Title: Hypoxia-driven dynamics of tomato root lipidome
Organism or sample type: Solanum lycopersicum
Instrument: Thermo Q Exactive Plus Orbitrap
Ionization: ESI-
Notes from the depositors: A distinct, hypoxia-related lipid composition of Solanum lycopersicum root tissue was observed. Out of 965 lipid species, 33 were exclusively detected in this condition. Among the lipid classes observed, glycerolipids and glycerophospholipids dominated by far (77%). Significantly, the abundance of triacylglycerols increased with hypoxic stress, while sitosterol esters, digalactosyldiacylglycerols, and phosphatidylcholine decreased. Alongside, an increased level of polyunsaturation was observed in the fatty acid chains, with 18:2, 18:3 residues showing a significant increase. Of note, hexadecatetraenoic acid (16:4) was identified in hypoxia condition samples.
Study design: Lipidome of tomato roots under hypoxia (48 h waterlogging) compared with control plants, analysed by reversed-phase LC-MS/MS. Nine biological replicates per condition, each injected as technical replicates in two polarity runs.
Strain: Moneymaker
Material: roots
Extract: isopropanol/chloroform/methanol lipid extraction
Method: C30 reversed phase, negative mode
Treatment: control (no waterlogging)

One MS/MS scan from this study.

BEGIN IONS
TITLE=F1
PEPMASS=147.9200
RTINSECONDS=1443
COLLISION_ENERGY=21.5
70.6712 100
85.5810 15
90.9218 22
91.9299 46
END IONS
Likely inorganic or metal-containing ion. A better scan would help confirm this.
